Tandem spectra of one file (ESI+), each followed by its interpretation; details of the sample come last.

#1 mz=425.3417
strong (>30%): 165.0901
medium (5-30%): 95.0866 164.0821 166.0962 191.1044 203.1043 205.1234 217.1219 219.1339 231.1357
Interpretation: Unassigned. Eluted at 10.4 min.

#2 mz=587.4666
strong (>30%): 309.2410 [C19H33O3+] 335.2573 [C21H35O3+] 587.4683 [precursor]
medium (5-30%): 109.1007 [C8H13+] 119.0863 [C9H11+] 121.1010 [C9H13+] 135.1162 [C10H15+] 147.1165 [C11H15+] 261.2195 [C18H29O+] 569.4547 [C37H61O4+]
Interpretation: Best ion formula, uncertain: C37H63O5+. Eluted at 9.5 min.

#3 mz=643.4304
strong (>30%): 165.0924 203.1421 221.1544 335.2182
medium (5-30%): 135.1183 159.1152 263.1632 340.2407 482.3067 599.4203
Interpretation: Not annotated. Eluted at 9.7 min.

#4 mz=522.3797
strong (>30%): 189.1275 [C13H17O+] 199.1120 [C14H15O+] 217.1218 [C14H17O2+] 227.1071 [C15H15O2+] 245.1175 [C15H17O3+] 277.1432 [C16H21O4+]
medium (5-30%): 218.1254 249.1481 [C15H21O3+] 259.1340 [C19H17N+•] 487.3403 [C30H47O5+]
Interpretation: Best ion formula, uncertain: C30H52NO6+. Eluted at 9.5 min.

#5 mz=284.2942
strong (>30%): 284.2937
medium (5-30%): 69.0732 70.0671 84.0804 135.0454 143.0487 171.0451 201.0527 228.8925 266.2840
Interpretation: Ion C18H38NO+, likely [M+H]+ of C18H37NO; structure open. Eluted at 9.9 min.

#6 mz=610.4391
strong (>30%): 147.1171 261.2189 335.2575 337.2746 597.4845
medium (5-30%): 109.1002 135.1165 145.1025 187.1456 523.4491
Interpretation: By mass alone: 147.1171 C11H15+, 135.1165 C10H15+, 109.1002 C8H13+. Eluted at 10.4 min.

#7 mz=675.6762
strong (>30%): 338.3412 [C22H44NO+]
medium (5-30%): 135.1173 [C10H15+] 142.1246 184.0741 303.3039 [C22H39+] 321.3167 322.3200 339.3442
weak (<5%): 304.3071 337.1039
Interpretation: Tentatively the lipid FA 22:1 amide (C22H43NO, [2M+H]+). This ion alone may not settle the call. Eluted at 9.7 min.

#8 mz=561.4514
strong (>30%): 309.2415 [C19H33O3+] 543.4407 [C35H59O4+] 561.4509 [precursor]
medium (5-30%): 109.1015 [C8H13+] 121.0999 135.1150 149.1336 310.2444 311.2574 [C19H35O3+] 487.4135 [C32H55O3+]
Interpretation: Best ion formula, uncertain: C35H61O5+. Eluted at 9.9 min.

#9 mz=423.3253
strong (>30%): 165.0900 [C10H13O2+]
medium (5-30%): 81.0694 [C6H9+] 95.0852 [C7H11+] 123.1169 [C9H15+] 137.0968 [C9H13O+] 164.0832 [C10H12O2+•] 166.0955 203.1053 205.1218 [C13H17O2+]
weak (<5%): 231.1378 [C15H19O2+]
Interpretation: Best ion formula, uncertain: C29H43O2+. Likely class: Prenol lipids. Eluted at 10.1 min.
Structure candidates, most likely first: Vatiquinone, CC(C)=CCCC(C)=CCCC(C)=CCCC(C)(O)CCC1=C(C)C(=O)C(C)=C(C)C1=O as [M+H-H2O]+ (7%); CC(C=CC1C(C)CCCC1(C)C)=CC=CC1(C)CCc2c(C)c(O)c(C)c(C)c2O1 as [M+H]+ (6%); CC(C)=CCCC(C)=CCCC(C)=CC=CC1(C)CCc2c(C)c(O)c(C)c(C)c2O1 as [M+H]+ (in silico) (4%); not listed (83%)

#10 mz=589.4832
strong (>30%): 261.2209 [C18H29O+] 309.2430 [C19H33O3+] 311.2566 [C19H35O3+] 335.2585 [C21H35O3+] 587.4680 589.4810 [precursor]
medium (5-30%): 109.1020 121.1001 [C9H13+] 135.1161 [C10H15+] 569.4634
Interpretation: The ion is C37H65O5+. Eluted at 9.4 min.

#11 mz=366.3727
strong (>30%): 144.1382 [C8H18NO+] 203.0553
medium (5-30%): 97.1012 [C7H13+] 100.0766 109.1030 114.0935 121.1019 [C9H13+] 135.1163 [C10H15+] 149.1312 366.3716 [precursor]
Interpretation: The ion is C24H48NO+. This scan alone may not settle the call. Eluted at 10.3 min.

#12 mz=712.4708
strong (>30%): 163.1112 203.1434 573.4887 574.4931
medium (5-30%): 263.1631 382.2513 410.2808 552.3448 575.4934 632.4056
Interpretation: No confident match or formula. Eluted at 10.6 min.

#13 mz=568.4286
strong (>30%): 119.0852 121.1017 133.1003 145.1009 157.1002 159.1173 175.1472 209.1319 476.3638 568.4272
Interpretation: By mass alone: 159.1173 C12H15+, 157.1002 C12H13+, 145.1009 C11H13+, 133.1003 C10H13+, 121.1017 C9H13+, 119.0852 C9H11+. Eluted at 9.7 min.

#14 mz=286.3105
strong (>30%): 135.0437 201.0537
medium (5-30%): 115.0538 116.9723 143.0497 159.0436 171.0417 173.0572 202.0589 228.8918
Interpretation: Best ion formula, uncertain: C18H40NO+. The call may need more than this one scan. Much of the strong signal is not assigned to this ion. Eluted at 10.4 min.

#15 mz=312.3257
strong (>30%): 312.3253 [precursor]
medium (5-30%): 88.0765 [C4H10NO+]
weak (<5%): 71.0513 242.2817 310.3103
Interpretation: The ion is C20H42NO+. This scan alone may not settle the call. Eluted at 9.4 min.

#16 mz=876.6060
strong (>30%): 262.2524 [C18H32N+] 516.4767 [C34H62NO2+] 534.4879 [C34H64NO3+]
medium (5-30%): 263.2552 280.2625 [C18H34NO+] 517.4813 535.4918 696.5398 [C40H74NO8+] 858.5964 [C46H84NO13+] 859.5988 [C46H85NO13+•]
Interpretation: Tentatively the lipid Hex2Cer 34:2;O3 (C46H85NO14, [M+H]+). Eluted at 9.4 min.

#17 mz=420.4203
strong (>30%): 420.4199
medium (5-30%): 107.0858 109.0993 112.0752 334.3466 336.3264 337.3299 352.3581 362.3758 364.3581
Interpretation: Formula candidates: C28H54NO+, score 0.77. If right, neutral C28H53NO, [M+H]+. If C28H54NO+: fragment formulas: 364.3581 C24H46NO+, 362.3758 C25H48N+, 352.3581 C23H46NO+, 336.3264 C22H42NO+, 334.3466 C23H44N+, 112.0752 C6H10NO+, 107.0858 C8H11+. Neutral losses: C4H8 to 364.3581, C5H8 to 352.3581. Eluted at 10.7 min.

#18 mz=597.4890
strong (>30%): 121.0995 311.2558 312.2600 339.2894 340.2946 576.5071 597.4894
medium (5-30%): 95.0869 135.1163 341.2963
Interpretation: By mass alone: 135.1163 C10H15+. Eluted at 10.5 min.

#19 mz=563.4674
strong (>30%): 309.2422 [C19H33O3+] 311.2569 [C19H35O3+] 545.4565 [C35H61O4+]
medium (5-30%): 95.0853 [C7H11+] 109.1012 [C8H13+] 121.1008 [C9H13+] 310.2463 312.2616 546.4599 563.4667 [precursor]
Interpretation: Ion C35H63O5+, likely [M+H]+ of C35H62O5; structure open. Likely class: Glycerolipids. Eluted at 10.3 min.

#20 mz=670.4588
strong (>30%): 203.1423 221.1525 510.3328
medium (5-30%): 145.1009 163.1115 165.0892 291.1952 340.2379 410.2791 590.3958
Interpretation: By mass alone: 145.1009 C11H13+. Eluted at 10.1 min.

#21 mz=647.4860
strong (>30%): 647.4860 [precursor]
medium (5-30%): 335.2184 [C18H32NaO4+] 391.2451 [C21H36NaO5+] 645.4700
weak (<5%): 313.2734 [C19H37O3+] 314.2766 336.2238 392.2494
Interpretation: Ion C37H68NaO7+, likely [M+Na]+ of C37H68O7; structure open. Eluted at 10.1 min.

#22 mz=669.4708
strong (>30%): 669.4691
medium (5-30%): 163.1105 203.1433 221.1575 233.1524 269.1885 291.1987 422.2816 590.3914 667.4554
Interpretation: Unassigned. Eluted at 9.5 min.

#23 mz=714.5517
strong (>30%): 262.2524 [C18H32N+] 571.4720 [C37H63O4+]
medium (5-30%): 250.2523 [C17H32N+] 263.2554 280.2631 [C18H34NO+] 516.4778 [C34H62NO2+] 517.4809 534.4880 [C34H64NO3+] 572.4759 696.5414 [C40H74NO8+]
Interpretation: Tentatively the lipid HexCer 34:2;O3 (C40H75NO9, [M+H]+). Eluted at 10.0 min.

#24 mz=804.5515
strong (>30%): 146.9814 [C2H5NaO4P+] 599.5045 [C39H67O4+] 621.4856 745.4783 [C41H71NaO8P+] 804.5520 [precursor]
medium (5-30%): 600.5068 [C33H72NNaO4P+] 622.4899 623.4933 746.4786 747.4830
Interpretation: Tentatively the lipid PC 36:4 (C44H80NO8P, [M+Na]+). Eluted at 9.4 min.

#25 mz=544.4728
strong (>30%): 173.1322 [C13H17+] 456.4204 [C31H54NO+] 457.4227
medium (5-30%): 133.1011 [C10H13+] 174.1355 199.1486 [C15H19+] 318.3154 [C22H40N+] 336.3268 [C22H42NO+] 439.4166 [C31H53N+•] 544.4731 [precursor]
Interpretation: Best ion formula, uncertain: C35H62NO3+. Eluted at 10.9 min.

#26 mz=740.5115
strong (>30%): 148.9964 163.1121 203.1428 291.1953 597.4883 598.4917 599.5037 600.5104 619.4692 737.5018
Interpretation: By mass alone: 163.1121 C11H15O+. Eluted at 11.0 min.

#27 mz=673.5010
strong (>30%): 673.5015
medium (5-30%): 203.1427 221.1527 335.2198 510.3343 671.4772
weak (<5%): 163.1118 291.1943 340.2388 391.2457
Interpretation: By mass alone: 163.1118 C11H15O+. Eluted at 10.2 min.

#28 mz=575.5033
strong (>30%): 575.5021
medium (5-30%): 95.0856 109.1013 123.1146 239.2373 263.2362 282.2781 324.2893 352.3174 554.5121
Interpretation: Best ion formula, uncertain: C37H67O4+. Eluted at 10.6 min.

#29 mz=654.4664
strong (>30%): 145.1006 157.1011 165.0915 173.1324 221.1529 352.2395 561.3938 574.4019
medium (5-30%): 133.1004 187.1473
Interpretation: By mass alone: 173.1324 C13H17+, 165.0915 C10H13O2+, 157.1011 C12H13+, 145.1006 C11H13+, 133.1004 C10H13+. Eluted at 10.7 min.

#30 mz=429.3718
strong (>30%): 165.0905 [C10H13O2+]
medium (5-30%): 137.0952 [C9H13O+] 149.0960 [C10H13O+] 163.1114 [C11H15O+] 164.0826 [C10H12O2+•] 166.0944 177.0908 [C11H13O2+] 191.1059 [C12H15O2+] 205.1215 [C13H17O2+] 429.3708 [precursor]
Interpretation: Ion C29H49O2+, likely [M+H]+ of C29H48O2; structure open. Eluted at 10.7 min.
Structure candidates for C29H48O2 [M+H]+, most likely first: C=C(C)CCCC(C)CCCC(C)CCCC1(C)CCc2c(C)c(O)c(C)c(C)c2O1 (30%); C=C(C)C(CCC(C)CCCC(C)C)CCC1(C)CCc2c(C)c(O)c(C)c(C)c2O1 (3%); not listed (67%)

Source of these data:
Source given for the study: food metagenome
MS platform: maXis
Preparation in this study: Standard ethanol extraction; C18 reversed-phase UHPLC; Bruker maXis Impact QTOF, positive polarity data-dependent LC-MS/MS.
Sample: extract: ethanol; method: dilution 1x; material: mango
Project: GFOP - Food - Plate16 fruit/veg
Accession: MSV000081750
